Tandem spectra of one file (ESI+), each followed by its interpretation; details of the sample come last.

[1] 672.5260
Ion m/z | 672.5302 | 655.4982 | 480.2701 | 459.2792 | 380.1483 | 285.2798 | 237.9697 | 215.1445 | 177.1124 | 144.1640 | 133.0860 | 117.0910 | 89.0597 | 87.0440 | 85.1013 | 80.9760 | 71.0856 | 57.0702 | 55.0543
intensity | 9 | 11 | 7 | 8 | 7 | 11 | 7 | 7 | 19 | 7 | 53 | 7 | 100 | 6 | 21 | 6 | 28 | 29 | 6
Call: Tentatively CCCCCCCCCCCCCCOCCOCCOCCOCCOCCOCCOCCOCCOCCOCCO or a related isomer (C34H70O11, [M+NH4]+). Likely class: Organooxygen compounds. It comes off at 8.8 min.
Assigned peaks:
55.0543 C4H7+
57.0702 C4H9+
71.0856 C5H11+
85.1013 C6H13+
87.0440 C4H7O2+
89.0597 C4H9O2+
117.0910 C6H13O2+
133.0860 C6H13O3+
177.1124 C8H17O4+
285.2798 C18H37O2+
459.2792 C20H43O11+
655.4982 C34H71O11+ (NH3 lost)
672.5302 C34H74NO11+ precursor
Ranked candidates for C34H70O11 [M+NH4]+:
CCCCCCCCCCCCCCOCCOCCOCCOCCOCCOCCOCCOCCOCCOCCO, p=0.58
other, p=0.42

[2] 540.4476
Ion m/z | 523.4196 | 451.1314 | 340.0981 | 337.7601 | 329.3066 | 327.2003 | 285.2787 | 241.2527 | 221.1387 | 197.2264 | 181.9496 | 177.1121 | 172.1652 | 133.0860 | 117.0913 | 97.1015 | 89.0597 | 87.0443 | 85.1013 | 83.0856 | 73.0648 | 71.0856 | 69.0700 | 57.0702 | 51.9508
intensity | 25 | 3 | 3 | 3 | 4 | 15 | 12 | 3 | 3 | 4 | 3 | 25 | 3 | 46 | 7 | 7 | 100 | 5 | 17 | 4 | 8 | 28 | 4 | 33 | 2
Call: Tentatively CCCCCCCCCCCCCCOCCOCCOCCOCCOCCOCCOCCO or a related isomer (C28H58O8, [M+NH4]+). It comes off at 8.8 min.
Assigned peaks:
57.0702 C4H9+
71.0856 C5H11+
73.0648 C4H9O+
83.0856 C6H11+
85.1013 C6H13+
87.0443 C4H7O2+
97.1015 C7H13+
117.0913 C6H13O2+
285.2787 C18H37O2+
327.2003 C14H31O8+
523.4196 C28H59O8+ (NH3 lost)
Ranked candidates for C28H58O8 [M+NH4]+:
CCCCCCCCCCCCCCOCCOCCOCCOCCOCCOCCOCCO, p=0.52
other, p=0.48

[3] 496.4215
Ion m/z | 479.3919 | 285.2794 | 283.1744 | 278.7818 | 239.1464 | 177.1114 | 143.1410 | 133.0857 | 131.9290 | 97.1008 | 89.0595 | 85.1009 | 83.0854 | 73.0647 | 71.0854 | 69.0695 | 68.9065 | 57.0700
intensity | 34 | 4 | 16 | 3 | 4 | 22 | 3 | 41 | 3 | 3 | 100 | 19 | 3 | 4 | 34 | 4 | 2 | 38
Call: Tentatively 3,6,9,12,15,18-Hexaoxadotriacontan-1-ol, CCCCCCCCCCCCCCOCCOCCOCCOCCOCCOCCO or a related isomer (C26H54O7, [M+NH4]+). Likely class: Organooxygen compounds. It comes off at 8.8 min.
Assigned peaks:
57.0700 C4H9+
71.0854 C5H11+
85.1009 C6H13+
283.1744 C12H27O7+
479.3919 C26H55O7+ (NH3 lost)
Ranked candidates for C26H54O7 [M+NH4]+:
3,6,9,12,15,18-Hexaoxadotriacontan-1-ol, CCCCCCCCCCCCCCOCCOCCOCCOCCOCCOCCO, p=0.59
other, p=0.41

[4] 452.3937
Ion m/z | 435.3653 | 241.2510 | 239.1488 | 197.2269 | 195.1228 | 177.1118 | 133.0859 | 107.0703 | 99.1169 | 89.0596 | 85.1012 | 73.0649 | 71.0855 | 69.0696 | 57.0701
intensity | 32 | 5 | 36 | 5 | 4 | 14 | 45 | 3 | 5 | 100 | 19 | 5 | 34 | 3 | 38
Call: Tentatively CCCCCCCCCCCCCCOCCOCCOCCOCCOCCO or a related isomer (C24H50O6, [M+NH4]+). Likely class: Organooxygen compounds. It comes off at 8.8 min.
Assigned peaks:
57.0701 C4H9+
71.0855 C5H11+
73.0649 C4H9O+
85.1012 C6H13+
99.1169 C7H15+
197.2269 C14H29+
239.1488 C10H23O6+
Ranked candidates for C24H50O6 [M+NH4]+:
CCCCCCCCCCCCCCOCCOCCOCCOCCOCCO, p=0.67
other, p=0.33

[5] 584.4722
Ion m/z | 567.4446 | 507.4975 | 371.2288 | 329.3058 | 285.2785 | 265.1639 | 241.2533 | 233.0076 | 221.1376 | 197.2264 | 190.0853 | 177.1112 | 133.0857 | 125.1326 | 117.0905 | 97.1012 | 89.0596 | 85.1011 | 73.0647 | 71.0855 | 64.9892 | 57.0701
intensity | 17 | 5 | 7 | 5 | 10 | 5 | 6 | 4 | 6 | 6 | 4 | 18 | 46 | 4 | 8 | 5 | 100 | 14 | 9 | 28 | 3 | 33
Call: Tentatively CCCCCCCCCCCCCCOCCOCCOCCOCCOCCOCCOCCOCCO or a related isomer (C30H62O9, [M+NH4]+). Likely class: Organooxygen compounds. It comes off at 8.8 min.
Assigned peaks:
57.0701 C4H9+
71.0855 C5H11+
73.0647 C4H9O+
85.1011 C6H13+
89.0596 C4H9O2+
97.1012 C7H13+
117.0905 C6H13O2+
133.0857 C6H13O3+
197.2264 C14H29+
221.1376 C10H21O5+
241.2533 C16H33O+
265.1639 C12H25O6+
285.2785 C18H37O2+
371.2288 C16H35O9+
567.4446 C30H63O9+ (NH3 lost)
Ranked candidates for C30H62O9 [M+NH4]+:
CCCCCCCCCCCCCCOCCOCCOCCOCCOCCOCCOCCOCCO, p=0.58
other, p=0.42

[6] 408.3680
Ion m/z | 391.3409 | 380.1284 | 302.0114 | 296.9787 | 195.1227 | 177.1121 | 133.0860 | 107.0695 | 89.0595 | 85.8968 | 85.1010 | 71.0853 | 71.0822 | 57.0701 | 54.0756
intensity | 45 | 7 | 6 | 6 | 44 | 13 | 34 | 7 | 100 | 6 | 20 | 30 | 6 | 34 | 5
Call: Tentatively 2-[2-[2-(2-tetradecoxyethoxy)ethoxy]ethoxy]ethanol, CCCCCCCCCCCCCCOCCOCCOCCOCCO or a related isomer (C22H46O5, [M+NH4]+). It comes off at 8.8 min.
Assigned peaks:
57.0701 C4H9+
71.0853 C5H11+
85.1010 C6H13+
107.0695 C4H11O3+
195.1227 C8H19O5+
391.3409 C22H47O5+ (NH3 lost)
Ranked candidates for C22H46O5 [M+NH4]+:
2-[2-[2-(2-tetradecoxyethoxy)ethoxy]ethoxy]ethanol, CCCCCCCCCCCCCCOCCOCCOCCOCCO, p=0.67
other, p=0.33

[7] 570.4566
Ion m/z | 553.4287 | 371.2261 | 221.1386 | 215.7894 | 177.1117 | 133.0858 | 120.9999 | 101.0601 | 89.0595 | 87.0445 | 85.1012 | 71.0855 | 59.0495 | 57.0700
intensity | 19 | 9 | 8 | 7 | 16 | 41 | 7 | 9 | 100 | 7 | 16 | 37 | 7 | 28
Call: Tentatively CCCCCCCCCCCCCOCCOCCOCCOCCOCCOCCOCCOCCO or a related isomer (C29H60O9, [M+NH4]+). Likely class: Organooxygen compounds. It comes off at 8.8 min.
Assigned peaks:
57.0700 C4H9+
59.0495 C3H7O+
71.0855 C5H11+
85.1012 C6H13+
87.0445 C4H7O2+
89.0595 C4H9O2+
101.0601 C5H9O2+
133.0858 C6H13O3+
177.1117 C8H17O4+
221.1386 C10H21O5+
371.2261 C16H35O9+ (C13H29N lost)
553.4287 C29H61O9+ (NH3 lost)
Ranked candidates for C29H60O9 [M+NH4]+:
CCCCCCCCCCCCCOCCOCCOCCOCCOCCOCCOCCOCCO, p=0.41
CC(C)CCCCCCCCCCOCCOCCOCCOCCOCCOCCOCCOCCO, p=0.10
other, p=0.49

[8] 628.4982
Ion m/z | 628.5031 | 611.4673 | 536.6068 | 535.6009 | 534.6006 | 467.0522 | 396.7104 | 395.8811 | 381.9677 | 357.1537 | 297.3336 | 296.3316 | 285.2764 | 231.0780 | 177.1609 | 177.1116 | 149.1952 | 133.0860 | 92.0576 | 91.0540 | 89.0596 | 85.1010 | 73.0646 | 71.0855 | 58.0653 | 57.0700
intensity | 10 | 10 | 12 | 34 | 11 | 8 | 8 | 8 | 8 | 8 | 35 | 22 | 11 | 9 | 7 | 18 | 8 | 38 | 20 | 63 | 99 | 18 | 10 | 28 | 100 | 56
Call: Tentative composition C32H70NO10+. It comes off at 8.8 min.
Assigned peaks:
57.0700 C4H9+
71.0855 C5H11+
73.0646 C4H9O+
85.1010 C6H13+
89.0596 C4H9O2+
91.0540 C7H7+
133.0860 C6H13O3+
177.1116 C8H17O4+
296.3316 C20H42N+
628.5031 C32H70NO10+ precursor

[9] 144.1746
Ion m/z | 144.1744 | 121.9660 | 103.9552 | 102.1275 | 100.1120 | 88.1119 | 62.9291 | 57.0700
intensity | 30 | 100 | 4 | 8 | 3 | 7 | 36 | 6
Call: Tentative composition C9H22N+. Much of the strong signal is not assigned to this ion. It comes off at 8.8 min.

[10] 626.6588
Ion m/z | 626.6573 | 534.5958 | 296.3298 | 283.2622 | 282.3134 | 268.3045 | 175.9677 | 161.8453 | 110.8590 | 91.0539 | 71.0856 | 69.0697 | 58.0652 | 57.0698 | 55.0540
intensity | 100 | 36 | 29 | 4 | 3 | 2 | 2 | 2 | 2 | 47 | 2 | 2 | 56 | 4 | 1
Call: Tentatively benzyl-methyl-dioctadecylazanium, CCCCCCCCCCCCCCCCCC[N+](C)(CCCCCCCCCCCCCCCCCC)Cc1ccccc1 or a related isomer (C44H84N, [M]+). Likely class: Benzene and substituted derivatives. It comes off at 8.9 min.
Assigned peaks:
57.0698 C4H9+
58.0652 C3H8N+
91.0539 C7H7+
296.3298 C20H42N+
534.5958 C37H76N+ (C7H8 lost)
626.6573 C44H84N+ precursor
Ranked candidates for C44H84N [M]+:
benzyl-methyl-dioctadecylazanium, CCCCCCCCCCCCCCCCCC[N+](C)(CCCCCCCCCCCCCCCCCC)Cc1ccccc1, p=0.67
other, p=0.33

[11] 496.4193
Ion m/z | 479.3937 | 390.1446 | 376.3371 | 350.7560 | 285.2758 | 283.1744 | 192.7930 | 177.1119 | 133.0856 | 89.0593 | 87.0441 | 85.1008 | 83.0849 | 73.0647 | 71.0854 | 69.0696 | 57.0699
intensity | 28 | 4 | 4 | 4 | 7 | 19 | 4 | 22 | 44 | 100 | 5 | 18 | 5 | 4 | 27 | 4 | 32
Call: Tentatively 3,6,9,12,15,18-Hexaoxadotriacontan-1-ol, CCCCCCCCCCCCCCOCCOCCOCCOCCOCCOCCO or a related isomer (C26H54O7, [M+NH4]+). Likely class: Organooxygen compounds. It comes off at 8.9 min.
Assigned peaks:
57.0699 C4H9+
69.0696 C5H9+
71.0854 C5H11+
73.0647 C4H9O+
83.0849 C6H11+
85.1008 C6H13+
87.0441 C4H7O2+
283.1744 C12H27O7+
479.3937 C26H55O7+ (NH3 lost)
Ranked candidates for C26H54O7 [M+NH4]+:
3,6,9,12,15,18-Hexaoxadotriacontan-1-ol, CCCCCCCCCCCCCCOCCOCCOCCOCCOCCOCCO, p=0.58
other, p=0.42

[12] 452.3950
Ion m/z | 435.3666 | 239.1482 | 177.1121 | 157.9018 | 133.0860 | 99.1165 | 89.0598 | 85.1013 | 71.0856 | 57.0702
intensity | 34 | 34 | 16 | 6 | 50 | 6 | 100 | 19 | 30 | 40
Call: Tentatively CCCCCCCCCCCCCCOCCOCCOCCOCCOCCO or a related isomer (C24H50O6, [M+NH4]+). Likely class: Organooxygen compounds. It comes off at 8.9 min.
Assigned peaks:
57.0702 C4H9+
71.0856 C5H11+
85.1013 C6H13+
99.1165 C7H15+
239.1482 C10H23O6+
435.3666 C24H51O6+ (NH3 lost)
Ranked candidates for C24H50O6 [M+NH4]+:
CCCCCCCCCCCCCCOCCOCCOCCOCCOCCO, p=0.55
other, p=0.45

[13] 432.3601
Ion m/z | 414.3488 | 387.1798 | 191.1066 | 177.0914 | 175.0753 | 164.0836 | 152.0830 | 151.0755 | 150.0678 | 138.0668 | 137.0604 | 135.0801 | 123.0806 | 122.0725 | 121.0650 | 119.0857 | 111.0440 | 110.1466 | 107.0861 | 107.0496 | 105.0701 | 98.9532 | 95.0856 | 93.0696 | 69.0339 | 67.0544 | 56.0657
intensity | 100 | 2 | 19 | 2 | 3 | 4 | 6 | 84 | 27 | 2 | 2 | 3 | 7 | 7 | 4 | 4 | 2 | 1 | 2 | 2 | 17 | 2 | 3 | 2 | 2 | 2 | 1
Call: Candidate ion formulas, none certain: C26H46N3O2+ (score 0.72, explains 98%). The first would be C26H45N3O2 as [M+H]+. If C26H46N3O2+: peaks explained: 414.3488 C26H44N3O+, 191.1066 C12H15O2+, 151.0755 C9H11O2+, 123.0806 C8H11O+, 105.0701 C8H9+. Losses from the precursor: H2O to 414.3488. It comes off at 8.9 min.

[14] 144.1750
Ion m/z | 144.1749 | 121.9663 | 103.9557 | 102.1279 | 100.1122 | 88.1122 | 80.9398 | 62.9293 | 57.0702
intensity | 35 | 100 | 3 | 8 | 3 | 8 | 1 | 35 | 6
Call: Tentative composition C9H22N+. Much of the strong signal is not assigned to this ion. It comes off at 8.9 min.

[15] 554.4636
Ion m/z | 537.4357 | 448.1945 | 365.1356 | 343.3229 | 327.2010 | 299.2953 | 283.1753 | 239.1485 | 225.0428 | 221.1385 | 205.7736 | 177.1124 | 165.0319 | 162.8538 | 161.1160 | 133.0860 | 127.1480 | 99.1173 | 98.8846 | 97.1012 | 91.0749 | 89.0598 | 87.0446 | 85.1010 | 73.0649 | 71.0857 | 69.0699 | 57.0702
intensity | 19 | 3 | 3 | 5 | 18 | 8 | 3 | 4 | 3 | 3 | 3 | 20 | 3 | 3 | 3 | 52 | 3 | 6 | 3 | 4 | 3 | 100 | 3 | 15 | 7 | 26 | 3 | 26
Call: Tentatively CCCCCCCCCCCCCCCOCCOCCOCCOCCOCCOCCOCCO or a related isomer (C29H60O8, [M+NH4]+). Likely class: Organooxygen compounds. It comes off at 8.9 min.
Assigned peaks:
57.0702 C4H9+
71.0857 C5H11+
73.0649 C4H9O+
85.1010 C6H13+
99.1173 C7H15+
299.2953 C19H39O2+
327.2010 C14H31O8+
537.4357 C29H61O8+ (NH3 lost)
Ranked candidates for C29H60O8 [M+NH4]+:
CCCCCCCCCCCCCCCOCCOCCOCCOCCOCCOCCOCCO, p=0.64
other, p=0.36

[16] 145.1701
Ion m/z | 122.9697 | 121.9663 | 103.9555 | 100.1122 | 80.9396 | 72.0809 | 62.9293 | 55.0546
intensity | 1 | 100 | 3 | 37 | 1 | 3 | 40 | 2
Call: Likely formula C8H20N2 ([M+H]+, ion C8H21N2+). Much of the strong signal is not assigned to this ion. It comes off at 8.9 min.

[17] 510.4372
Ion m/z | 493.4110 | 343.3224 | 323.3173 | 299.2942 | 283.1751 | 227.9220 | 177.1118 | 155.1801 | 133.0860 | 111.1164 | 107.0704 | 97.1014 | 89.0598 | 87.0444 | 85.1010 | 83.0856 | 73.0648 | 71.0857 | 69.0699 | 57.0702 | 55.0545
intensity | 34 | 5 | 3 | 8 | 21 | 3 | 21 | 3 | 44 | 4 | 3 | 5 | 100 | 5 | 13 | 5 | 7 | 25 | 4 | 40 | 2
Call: Tentatively CCCCCCCCCCCCCCCOCCOCCOCCOCCOCCOCCO or a related isomer (C27H56O7, [M+NH4]+). Likely class: Organooxygen compounds. It comes off at 8.9 min.
Assigned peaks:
57.0702 C4H9+
71.0857 C5H11+
73.0648 C4H9O+
83.0856 C6H11+
85.1010 C6H13+
87.0444 C4H7O2+
97.1014 C7H13+
283.1751 C12H27O7+
493.4110 C27H57O7+ (NH3 lost)
Ranked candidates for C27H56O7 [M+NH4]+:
CCCCCCCCCCCCCCCOCCOCCOCCOCCOCCOCCO, p=0.57
other, p=0.43

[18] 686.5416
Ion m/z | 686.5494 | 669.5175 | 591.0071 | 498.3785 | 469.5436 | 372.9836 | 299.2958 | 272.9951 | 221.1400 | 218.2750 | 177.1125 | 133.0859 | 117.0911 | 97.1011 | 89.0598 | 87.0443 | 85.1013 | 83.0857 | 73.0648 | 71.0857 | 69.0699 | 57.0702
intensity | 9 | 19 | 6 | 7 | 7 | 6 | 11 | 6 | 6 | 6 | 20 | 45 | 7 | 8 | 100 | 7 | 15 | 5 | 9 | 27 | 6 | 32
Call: Tentatively CCCCCCCCCCCCCCCOCCOCCOCCOCCOCCOCCOCCOCCOCCOCCO or a related isomer (C35H72O11, [M+NH4]+). Likely class: Organooxygen compounds. It comes off at 9.0 min.
Assigned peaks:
57.0702 C4H9+
69.0699 C5H9+
71.0857 C5H11+
73.0648 C4H9O+
83.0857 C6H11+
85.1013 C6H13+
87.0443 C4H7O2+
89.0598 C4H9O2+
97.1011 C7H13+
117.0911 C6H13O2+
133.0859 C6H13O3+
177.1125 C8H17O4+
299.2958 C19H39O2+
669.5175 C35H73O11+ (NH3 lost)
686.5494 C35H76NO11+ precursor
Ranked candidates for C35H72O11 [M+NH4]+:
CCCCCCCCCCCCCCCOCCOCCOCCOCCOCCOCCOCCOCCOCCOCCO, p=0.40
other, p=0.60

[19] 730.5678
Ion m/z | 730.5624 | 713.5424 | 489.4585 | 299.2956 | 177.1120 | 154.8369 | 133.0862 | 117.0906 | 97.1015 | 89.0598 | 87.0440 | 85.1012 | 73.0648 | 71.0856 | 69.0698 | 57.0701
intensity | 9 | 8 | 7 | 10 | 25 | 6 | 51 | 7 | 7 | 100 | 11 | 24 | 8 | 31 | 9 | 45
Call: Tentatively CCCCCCCCCCCCCCCOCCOCCOCCOCCOCCOCCOCCOCCOCCOCCOCCO or a related isomer (C37H76O12, [M+NH4]+). Likely class: Organooxygen compounds. It comes off at 9.0 min.
Assigned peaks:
57.0701 C4H9+
69.0698 C5H9+
71.0856 C5H11+
73.0648 C4H9O+
85.1012 C6H13+
87.0440 C4H7O2+
89.0598 C4H9O2+
97.1015 C7H13+
117.0906 C6H13O2+
133.0862 C6H13O3+
177.1120 C8H17O4+
299.2956 C19H39O2+
713.5424 C37H77O12+ (NH3 lost)
730.5624 C37H80NO12+ precursor
Ranked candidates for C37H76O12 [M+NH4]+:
CCCCCCCCCCCCCCCOCCOCCOCCOCCOCCOCCOCCOCCOCCOCCOCCO, p=0.53
other, p=0.47

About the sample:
Species: Mus musculus
Acquired on: Q Exactive
Run details: strain: C57BL/6J; method: Q Exactive; material: feces
Project: Hyperglycemic Gut Antibiotic Resilience
